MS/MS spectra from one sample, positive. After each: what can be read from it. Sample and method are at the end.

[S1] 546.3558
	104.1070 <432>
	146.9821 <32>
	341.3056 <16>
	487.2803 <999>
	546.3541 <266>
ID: Probably LPC 18:0, C26H54NO7P, as [M+Na]+. Retention time: 23.5 min.
Peak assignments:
m/z 546.3541 C26H54NNaO7P+ precursor
m/z 487.2803 C23H45NaO7P+
m/z 104.1070 C5H14NO+

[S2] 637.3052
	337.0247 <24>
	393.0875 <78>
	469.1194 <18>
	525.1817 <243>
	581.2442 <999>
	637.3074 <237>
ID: Precursor loses C4H8 to 581.2442. Formula candidates: C29H49O15+ (100% of fragment height). The first would be C29H48O15 as [M+H]+. If C29H49O15+: fragment formulas: 581.2442 C25H41O15+, 525.1817 C21H33O15+, 393.0875 C11H21O15+. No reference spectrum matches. Retention time: 23.7 min.

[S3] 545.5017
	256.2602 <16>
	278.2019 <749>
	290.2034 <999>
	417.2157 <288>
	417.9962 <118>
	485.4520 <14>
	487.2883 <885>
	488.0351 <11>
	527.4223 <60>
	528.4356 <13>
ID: Best ion formula, uncertain: C33H66N2NaO2+. Another ion of the same compound would help confirm this. Retention time: 23.7 min.

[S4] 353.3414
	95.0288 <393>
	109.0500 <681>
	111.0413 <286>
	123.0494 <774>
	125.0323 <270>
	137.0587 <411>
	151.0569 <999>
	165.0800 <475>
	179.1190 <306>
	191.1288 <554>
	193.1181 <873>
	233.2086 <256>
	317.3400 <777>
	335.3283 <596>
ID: The ion is C23H45O2+. This scan alone may not settle the call. Some main peaks are unassigned, so the spectrum may be mixed. Retention time: 23.8 min.

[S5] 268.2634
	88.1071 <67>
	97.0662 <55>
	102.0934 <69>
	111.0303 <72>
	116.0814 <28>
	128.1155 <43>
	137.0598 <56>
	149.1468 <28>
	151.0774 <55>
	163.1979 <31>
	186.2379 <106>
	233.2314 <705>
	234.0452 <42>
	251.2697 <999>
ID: Best ion formula, uncertain: C17H34NO+. Possibly formed in the source. Retention time: 23.9 min.

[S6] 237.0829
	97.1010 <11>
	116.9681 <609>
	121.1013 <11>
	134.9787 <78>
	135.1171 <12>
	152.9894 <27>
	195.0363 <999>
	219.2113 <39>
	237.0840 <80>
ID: Likely calcium adduct ion: CaC8H21O3S+. Retention time: 23.9 min.

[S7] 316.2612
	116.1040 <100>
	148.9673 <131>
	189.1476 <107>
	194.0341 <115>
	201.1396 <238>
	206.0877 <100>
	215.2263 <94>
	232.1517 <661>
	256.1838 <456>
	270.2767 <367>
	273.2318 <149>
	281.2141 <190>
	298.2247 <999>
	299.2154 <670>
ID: Best ion formula, uncertain: C19H35NNaO+. Another ion of the same compound would help confirm this. Retention time: 24.0 min.

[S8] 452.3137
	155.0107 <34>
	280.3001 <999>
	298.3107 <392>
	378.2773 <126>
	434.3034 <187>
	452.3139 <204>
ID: A weak lead: LPE O-17:1, C22H46NO6P, [M+H]+. This scan alone may not settle the call. Retention time: 24.1 min.
Peak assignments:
m/z 452.3139 C22H47NO6P+ precursor
m/z 434.3034 C22H45NO5P+
m/z 378.2773 C19H41NO4P+
m/z 298.3107 C19H40NO+
m/z 280.3001 C19H38N+

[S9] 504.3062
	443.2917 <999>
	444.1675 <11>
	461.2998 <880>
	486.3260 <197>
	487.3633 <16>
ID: Probably LPE 18:0, C23H48NO7P, as [M+Na]+. This scan alone may not settle the call. Retention time: 24.2 min.
Peak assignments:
m/z 461.2998 C22H47NaO6P+
m/z 443.2917 C22H45NaO5P+

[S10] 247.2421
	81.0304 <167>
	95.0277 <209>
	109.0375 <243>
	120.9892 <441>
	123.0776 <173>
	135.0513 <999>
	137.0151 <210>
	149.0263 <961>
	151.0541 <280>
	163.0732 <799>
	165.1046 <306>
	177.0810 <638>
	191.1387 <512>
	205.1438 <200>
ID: The ion is C18H31+. This scan alone may not settle the call. Some main peaks are unassigned, so the spectrum may be mixed. Retention time: 24.3 min.

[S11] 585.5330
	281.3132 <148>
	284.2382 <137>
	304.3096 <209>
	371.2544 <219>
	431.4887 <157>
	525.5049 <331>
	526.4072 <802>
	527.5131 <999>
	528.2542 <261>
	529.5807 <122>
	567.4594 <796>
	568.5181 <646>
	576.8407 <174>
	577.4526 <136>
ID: The ion is C36H70N2NaO2+. Another ion of the same compound would help confirm this. Retention time: 24.3 min.

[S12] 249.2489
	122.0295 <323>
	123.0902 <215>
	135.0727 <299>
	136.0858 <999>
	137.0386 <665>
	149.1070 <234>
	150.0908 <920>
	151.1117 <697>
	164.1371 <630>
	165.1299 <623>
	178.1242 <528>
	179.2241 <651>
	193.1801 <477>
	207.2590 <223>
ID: Formula: undetermined. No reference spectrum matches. Retention time: 24.8 min.

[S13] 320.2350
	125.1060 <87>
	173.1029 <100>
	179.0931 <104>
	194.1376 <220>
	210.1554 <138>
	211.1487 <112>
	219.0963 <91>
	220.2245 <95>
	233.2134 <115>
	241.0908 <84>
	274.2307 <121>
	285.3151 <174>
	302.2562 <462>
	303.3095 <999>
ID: Best ion formula, uncertain: C18H35KNO+. Another ion of the same compound would help confirm this. Retention time: 24.9 min.

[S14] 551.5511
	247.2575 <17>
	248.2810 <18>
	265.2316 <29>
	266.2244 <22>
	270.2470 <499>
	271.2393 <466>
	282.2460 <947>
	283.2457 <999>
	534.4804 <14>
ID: The ion is C35H71N2O2+. This scan alone may not settle the call. Some main peaks are unassigned, so the spectrum may be mixed. Retention time: 25.0 min.

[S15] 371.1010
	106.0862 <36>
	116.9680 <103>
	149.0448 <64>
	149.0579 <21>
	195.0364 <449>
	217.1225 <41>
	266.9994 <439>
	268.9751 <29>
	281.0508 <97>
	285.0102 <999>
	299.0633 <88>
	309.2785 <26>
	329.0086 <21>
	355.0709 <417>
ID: Reads as siloxane background ion. Retention time: 25.0 min.

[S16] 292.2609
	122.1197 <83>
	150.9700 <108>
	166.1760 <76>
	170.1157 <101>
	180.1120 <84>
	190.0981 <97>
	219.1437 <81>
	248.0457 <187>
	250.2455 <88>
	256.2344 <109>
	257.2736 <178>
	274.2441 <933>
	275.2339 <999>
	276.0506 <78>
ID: Best ion formula, uncertain: C17H35NNaO+. Another ion of the same compound would help confirm this. Retention time: 25.1 min.

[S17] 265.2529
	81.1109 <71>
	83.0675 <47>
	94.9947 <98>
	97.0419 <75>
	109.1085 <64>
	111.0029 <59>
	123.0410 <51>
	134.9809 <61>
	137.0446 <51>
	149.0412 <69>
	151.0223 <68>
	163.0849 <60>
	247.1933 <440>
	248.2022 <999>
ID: The ion is C18H33O+. This scan alone may not settle the call. Some main peaks are unassigned, so the spectrum may be mixed. Retention time: 25.2 min.

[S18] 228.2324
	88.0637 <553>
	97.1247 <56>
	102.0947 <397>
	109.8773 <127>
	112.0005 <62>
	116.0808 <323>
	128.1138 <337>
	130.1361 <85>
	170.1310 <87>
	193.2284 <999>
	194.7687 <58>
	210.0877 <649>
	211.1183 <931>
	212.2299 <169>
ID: Best ion formula, uncertain: C14H30NO+. This scan alone may not settle the call. Retention time: 25.2 min.

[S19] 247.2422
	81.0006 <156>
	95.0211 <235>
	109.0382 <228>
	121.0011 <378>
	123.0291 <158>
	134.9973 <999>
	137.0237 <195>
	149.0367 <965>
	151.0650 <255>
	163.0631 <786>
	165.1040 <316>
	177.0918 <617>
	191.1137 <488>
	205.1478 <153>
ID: The ion is C18H31+. This scan alone may not settle the call. Some main peaks are unassigned, so the spectrum may be mixed. Retention time: 25.3 min.

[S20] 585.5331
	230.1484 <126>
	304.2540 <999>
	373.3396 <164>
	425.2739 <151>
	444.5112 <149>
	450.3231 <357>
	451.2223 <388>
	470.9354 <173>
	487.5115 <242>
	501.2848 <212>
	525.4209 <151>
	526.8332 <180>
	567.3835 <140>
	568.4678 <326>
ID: The ion is C36H70N2NaO2+. Another ion of the same compound would help confirm this. Some main peaks are unassigned, so the spectrum may be mixed. Retention time: 25.3 min.

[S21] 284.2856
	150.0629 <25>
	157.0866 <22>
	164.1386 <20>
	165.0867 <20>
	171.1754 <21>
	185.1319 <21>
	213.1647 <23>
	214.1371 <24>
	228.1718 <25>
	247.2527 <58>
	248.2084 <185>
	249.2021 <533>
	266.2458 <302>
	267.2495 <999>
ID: Best ion formula, uncertain: C18H36NO+. The selected precursor is its M+2 isotope peak. Retention time: 25.3 min.

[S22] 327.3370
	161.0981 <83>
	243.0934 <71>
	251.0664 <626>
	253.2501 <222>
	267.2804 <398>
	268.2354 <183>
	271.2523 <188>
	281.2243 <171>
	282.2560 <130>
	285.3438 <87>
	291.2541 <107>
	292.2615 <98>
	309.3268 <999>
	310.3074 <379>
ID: Best ion formula, uncertain: C20H43N2O+. Retention time: 25.3 min.

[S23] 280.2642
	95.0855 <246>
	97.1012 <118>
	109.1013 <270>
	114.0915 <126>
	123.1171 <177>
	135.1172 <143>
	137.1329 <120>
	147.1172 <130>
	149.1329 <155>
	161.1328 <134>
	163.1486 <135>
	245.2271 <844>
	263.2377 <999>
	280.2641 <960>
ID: Probably FA 18:2 amide, C18H33NO, as [M+H]+. Retention time: 25.4 min.
Peak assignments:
m/z 280.2641 C18H34NO+ precursor
m/z 263.2377 C18H31O+
m/z 245.2271 C18H29+
m/z 163.1486 C12H19+
m/z 149.1329 C11H17+
m/z 147.1172 C11H15+
m/z 137.1329 C10H17+
m/z 135.1172 C10H15+
m/z 123.1171 C9H15+
m/z 114.0915 C6H12NO+
m/z 109.1013 C8H13+
m/z 97.1012 C7H13+
m/z 95.0855 C7H11+

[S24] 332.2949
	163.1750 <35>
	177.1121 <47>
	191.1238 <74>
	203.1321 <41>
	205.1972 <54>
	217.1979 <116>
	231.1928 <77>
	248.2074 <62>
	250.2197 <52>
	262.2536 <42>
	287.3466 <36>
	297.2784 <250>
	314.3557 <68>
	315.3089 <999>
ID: The ion is C22H38NO+. This scan alone may not settle the call. Some main peaks are unassigned, so the spectrum may be mixed. Retention time: 25.5 min.

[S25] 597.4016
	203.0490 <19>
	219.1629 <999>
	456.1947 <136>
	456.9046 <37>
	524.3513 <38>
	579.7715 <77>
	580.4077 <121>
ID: Tentatively Cn1c(=O)n(Cc2cc(C(C)(C)C)c(O)c(C(C)(C)C)c2)c(=O)n(Cc2cc(C(C)(C)C)c(O)c(C(C)(C)C)c2)c1=O (C34H49N3O5, [M+NH4]+). Another ion of the same compound would help confirm this. Retention time: 25.6 min.
Peak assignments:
m/z 219.1629 C14H21NO+•

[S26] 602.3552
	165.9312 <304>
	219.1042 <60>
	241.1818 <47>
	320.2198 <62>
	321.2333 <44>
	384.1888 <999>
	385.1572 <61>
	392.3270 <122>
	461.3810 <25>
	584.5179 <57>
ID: Tentatively Cn1c(=O)n(Cc2cc(C(C)(C)C)c(O)c(C(C)(C)C)c2)c(=O)n(Cc2cc(C(C)(C)C)c(O)c(C(C)(C)C)c2)c1=O (C34H49N3O5, [M+Na]+). This scan alone may not settle the call. Retention time: 25.6 min.
Peak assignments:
m/z 384.1888 C19H27N3NaO4+
m/z 321.2333 C22H29N2+
Candidates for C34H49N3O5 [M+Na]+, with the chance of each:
Cn1c(=O)n(Cc2cc(C(C)(C)C)c(O)c(C(C)(C)C)c2)c(=O)n(Cc2cc(C(C)(C)C)c(O)c(C(C)(C)C)c2)c1=O: 0.70
none of these: 0.30

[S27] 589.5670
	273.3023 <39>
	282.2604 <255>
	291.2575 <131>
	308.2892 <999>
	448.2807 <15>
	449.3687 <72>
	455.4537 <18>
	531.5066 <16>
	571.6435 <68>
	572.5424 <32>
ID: Best ion formula, uncertain: C38H73N2O2+. This scan alone may not settle the call. Some main peaks are unassigned, so the spectrum may be mixed. Retention time: 25.7 min.

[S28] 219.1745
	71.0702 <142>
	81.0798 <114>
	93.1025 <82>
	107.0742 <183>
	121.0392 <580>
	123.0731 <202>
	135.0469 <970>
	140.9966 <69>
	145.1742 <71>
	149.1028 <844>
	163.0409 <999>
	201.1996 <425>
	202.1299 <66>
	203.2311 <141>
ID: Best ion formula, uncertain: C15H23O+. This scan alone may not settle the call. Some main peaks are unassigned, so the spectrum may be mixed. Retention time: 25.8 min.

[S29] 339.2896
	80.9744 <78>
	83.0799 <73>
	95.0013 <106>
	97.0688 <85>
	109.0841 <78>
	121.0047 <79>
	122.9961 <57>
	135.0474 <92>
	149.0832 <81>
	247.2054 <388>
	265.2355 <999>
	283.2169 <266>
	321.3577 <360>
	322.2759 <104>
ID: The ion is C21H39O3+. This scan alone may not settle the call. Some main peaks are unassigned, so the spectrum may be mixed. Retention time: 25.8 min.

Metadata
Organism: Homo sapiens
Acquired on: LTQ Orbitrap Velos
Method: lipidomics, positive mode
Material: Calu-3 2B4 cells
Time: 3 hours
Treatment: icMERS-CoV infection
Data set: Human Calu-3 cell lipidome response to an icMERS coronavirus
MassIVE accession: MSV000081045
